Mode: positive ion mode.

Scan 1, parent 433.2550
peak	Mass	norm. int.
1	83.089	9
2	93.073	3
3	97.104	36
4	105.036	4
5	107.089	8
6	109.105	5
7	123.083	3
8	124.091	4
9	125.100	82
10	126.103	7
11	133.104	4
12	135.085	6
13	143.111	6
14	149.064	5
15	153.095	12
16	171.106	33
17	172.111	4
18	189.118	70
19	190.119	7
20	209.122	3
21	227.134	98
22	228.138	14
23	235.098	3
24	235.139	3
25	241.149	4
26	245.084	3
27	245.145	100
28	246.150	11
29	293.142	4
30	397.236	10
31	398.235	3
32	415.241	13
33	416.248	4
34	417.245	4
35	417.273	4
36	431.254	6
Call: Precursor loses H2O to 415.241, 2 H2O to 397.236. No confident formula. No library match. Observed at 4.8 min.

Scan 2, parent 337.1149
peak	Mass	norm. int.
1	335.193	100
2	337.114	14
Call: Ion formula probably C16H23ClNaO4+. This ion alone may not settle the call. Much of the strong signal is not assigned to this ion. Observed at 4.3 min.

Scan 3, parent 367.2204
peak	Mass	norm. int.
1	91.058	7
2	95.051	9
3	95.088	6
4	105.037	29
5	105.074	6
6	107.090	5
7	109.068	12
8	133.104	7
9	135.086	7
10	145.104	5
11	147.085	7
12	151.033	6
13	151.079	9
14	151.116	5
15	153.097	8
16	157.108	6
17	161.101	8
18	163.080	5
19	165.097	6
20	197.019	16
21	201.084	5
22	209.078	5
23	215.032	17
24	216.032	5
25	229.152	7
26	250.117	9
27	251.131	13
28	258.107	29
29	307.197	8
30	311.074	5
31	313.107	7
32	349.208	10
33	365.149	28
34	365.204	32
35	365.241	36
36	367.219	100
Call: Precursor loses H2O to 349.208, C2H4O2 to 307.197. Low-mass fragments fit 95.051 C6H7O+. No confident formula. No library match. Observed at 4.5 min.

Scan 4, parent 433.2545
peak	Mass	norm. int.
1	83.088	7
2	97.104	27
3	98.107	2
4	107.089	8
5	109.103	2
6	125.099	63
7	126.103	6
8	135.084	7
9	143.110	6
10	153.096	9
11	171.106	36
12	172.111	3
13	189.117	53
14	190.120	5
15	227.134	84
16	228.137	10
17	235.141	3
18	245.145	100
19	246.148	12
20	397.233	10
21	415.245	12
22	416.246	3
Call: Precursor loses H2O to 415.245, 2 H2O to 397.233. No confident formula. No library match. Observed at 4.8 min.

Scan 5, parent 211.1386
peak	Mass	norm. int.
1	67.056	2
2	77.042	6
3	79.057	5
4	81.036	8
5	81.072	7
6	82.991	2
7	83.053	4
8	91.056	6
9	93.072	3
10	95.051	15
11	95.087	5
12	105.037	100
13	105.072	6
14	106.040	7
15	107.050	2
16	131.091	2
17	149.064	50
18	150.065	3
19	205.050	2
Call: No confident formula. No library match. Observed at 5.0 min.

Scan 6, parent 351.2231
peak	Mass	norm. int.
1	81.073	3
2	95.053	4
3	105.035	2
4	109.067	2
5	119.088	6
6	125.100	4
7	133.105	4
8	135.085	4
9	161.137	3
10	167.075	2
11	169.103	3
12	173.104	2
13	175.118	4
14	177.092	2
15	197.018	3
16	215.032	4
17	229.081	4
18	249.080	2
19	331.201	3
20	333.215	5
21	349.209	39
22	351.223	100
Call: Precursor loses H2O to 333.215. Tentative formulas, best first: C16H36N2O2PS+, score 0.08. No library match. Observed at 4.9 min.

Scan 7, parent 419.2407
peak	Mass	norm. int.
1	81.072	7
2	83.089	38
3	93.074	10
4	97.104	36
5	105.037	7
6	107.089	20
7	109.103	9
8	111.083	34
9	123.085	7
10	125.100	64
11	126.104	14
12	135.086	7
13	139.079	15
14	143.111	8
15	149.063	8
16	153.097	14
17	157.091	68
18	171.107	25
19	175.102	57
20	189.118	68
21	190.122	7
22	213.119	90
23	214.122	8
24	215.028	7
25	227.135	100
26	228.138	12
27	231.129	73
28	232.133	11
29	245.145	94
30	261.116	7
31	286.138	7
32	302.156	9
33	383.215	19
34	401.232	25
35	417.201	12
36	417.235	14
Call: Precursor loses H2O to 401.232. Low-mass fragments fit 109.103 C8H13+, 81.072 C6H9+. No confident formula. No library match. Observed at 4.6 min.

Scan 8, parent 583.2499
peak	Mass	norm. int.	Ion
1	95.051	6
2	117.073	7
3	121.066	6	C8H9O+
4	131.087	3	C10H11+
5	143.089	23
6	147.119	4
7	153.096	4
8	157.107	5
9	159.120	7
10	173.099	4
11	183.120	7
12	201.131	31
13	202.134	3
14	209.118	3	C12H17O3+
15	223.114	3	C16H15O+
16	261.114	5
17	261.150	7	C16H21O3+
18	267.162	18
19	283.137	6
20	337.111	4
21	343.157	11
22	347.191	3
23	387.216	6
24	403.183	27
25	404.188	7
26	463.206	45	C30H27N2O3+
27	464.207	9
28	523.227	81	C32H31N2O5+ loss of CH4N2O
29	523.332	4
30	524.229	21
31	525.237	6	C32H33N2O5+ loss of CH2N2O
32	579.372	4
33	580.292	4
34	580.371	19
35	581.375	30
36	583.249	100
Call: Ion formula probably C33H35N4O6+. This scan alone may not settle the call. Confidence 0.55. Observed at 5.1 min.

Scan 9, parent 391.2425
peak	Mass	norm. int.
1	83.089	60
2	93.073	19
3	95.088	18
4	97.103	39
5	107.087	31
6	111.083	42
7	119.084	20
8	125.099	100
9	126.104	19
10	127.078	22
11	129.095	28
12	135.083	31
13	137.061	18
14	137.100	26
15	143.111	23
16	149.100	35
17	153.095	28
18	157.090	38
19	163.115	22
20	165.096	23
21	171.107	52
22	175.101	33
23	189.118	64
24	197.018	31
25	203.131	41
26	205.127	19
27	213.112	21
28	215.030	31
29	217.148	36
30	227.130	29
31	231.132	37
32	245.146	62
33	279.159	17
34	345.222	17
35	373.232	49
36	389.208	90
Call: Ion formula probably C21H36NaO5+. This ion alone may not settle the call. Observed at 4.5 min.

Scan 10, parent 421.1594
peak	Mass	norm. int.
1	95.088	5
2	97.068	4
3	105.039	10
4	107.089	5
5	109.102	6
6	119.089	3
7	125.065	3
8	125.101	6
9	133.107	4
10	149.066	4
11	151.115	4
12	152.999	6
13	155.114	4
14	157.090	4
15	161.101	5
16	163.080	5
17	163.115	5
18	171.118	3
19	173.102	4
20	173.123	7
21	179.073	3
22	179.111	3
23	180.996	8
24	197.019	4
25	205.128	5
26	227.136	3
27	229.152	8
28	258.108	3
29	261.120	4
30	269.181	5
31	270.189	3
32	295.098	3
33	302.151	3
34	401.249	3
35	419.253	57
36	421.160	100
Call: Ion formula probably C23H26NaO6+. This ion alone may not settle the call. Observed at 4.5 min.

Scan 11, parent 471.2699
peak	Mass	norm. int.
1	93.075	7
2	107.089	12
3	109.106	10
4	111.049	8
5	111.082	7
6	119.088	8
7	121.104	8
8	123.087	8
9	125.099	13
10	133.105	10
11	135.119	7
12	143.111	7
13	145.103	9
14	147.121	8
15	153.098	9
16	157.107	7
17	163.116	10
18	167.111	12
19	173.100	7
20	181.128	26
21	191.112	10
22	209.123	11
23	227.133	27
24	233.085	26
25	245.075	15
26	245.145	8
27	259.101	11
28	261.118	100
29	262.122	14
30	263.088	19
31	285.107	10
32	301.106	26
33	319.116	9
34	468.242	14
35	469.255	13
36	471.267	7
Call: Ion formula probably C26H40NaO6+. This ion alone may not settle the call. Much of the strong signal is not assigned to this ion. Observed at 4.9 min.

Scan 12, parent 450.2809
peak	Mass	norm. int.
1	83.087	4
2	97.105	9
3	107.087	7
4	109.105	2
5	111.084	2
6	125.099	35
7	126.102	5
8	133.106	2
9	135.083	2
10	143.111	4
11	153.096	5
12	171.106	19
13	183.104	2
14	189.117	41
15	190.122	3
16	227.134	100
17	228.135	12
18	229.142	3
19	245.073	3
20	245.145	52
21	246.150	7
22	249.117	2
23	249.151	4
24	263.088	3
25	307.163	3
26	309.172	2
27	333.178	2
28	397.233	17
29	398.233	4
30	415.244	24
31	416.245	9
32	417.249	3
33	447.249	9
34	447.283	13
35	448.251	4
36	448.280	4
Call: Precursor loses H2O + NH3 to 415.244. Low-mass fragments fit 107.087 C8H11+. No confident formula. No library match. Observed at 4.9 min.

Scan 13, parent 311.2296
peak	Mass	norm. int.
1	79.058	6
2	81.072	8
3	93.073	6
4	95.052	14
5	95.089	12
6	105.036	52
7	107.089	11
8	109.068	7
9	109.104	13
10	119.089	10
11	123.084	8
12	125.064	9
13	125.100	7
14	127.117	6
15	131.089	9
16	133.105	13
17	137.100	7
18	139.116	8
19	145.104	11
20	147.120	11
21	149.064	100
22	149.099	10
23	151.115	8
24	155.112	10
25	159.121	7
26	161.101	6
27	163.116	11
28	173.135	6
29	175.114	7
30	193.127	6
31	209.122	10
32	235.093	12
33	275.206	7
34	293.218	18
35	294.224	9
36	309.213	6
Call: Precursor loses H2O to 293.218. Low-mass fragments fit 81.072 C6H9+. No confident formula. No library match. Observed at 4.9 min.

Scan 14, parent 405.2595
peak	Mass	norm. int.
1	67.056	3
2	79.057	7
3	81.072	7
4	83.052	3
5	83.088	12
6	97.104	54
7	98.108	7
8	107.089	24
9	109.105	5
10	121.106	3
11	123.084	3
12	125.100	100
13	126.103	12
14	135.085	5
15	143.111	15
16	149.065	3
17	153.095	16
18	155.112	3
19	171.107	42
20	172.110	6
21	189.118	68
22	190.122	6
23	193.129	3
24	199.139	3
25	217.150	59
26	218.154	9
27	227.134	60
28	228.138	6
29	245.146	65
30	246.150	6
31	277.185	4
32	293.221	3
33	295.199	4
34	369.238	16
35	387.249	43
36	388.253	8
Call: Precursor loses H2O to 387.249, 2 H2O to 369.238. No confident formula. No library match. Observed at 4.7 min.

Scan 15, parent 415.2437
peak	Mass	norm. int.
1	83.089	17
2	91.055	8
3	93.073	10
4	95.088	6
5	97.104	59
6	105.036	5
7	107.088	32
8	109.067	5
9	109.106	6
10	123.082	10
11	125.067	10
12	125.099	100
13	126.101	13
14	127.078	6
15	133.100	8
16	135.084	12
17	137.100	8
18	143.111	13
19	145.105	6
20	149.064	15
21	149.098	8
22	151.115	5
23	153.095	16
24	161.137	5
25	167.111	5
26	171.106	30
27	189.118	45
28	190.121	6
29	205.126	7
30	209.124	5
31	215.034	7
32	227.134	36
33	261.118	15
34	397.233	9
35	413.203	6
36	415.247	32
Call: Low-mass fragments fit 123.082 C8H11O+, 109.067 C7H9O+. No confident formula. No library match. Observed at 4.8 min.

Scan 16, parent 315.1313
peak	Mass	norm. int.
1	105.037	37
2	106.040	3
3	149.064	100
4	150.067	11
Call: Ion formula probably C17H19N2O4+. This scan alone may not settle the call. Much of the strong signal is not assigned to this ion. Observed at 4.8 min.

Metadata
Species: Homo sapiens
Instrument: maXis
Preparation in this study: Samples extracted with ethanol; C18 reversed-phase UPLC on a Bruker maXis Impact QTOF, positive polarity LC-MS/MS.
Material: oral cavity swab
Method: C18 RP-UPLC maXis Impact positive mode
Clinical group: healthy late preterm infant
Repository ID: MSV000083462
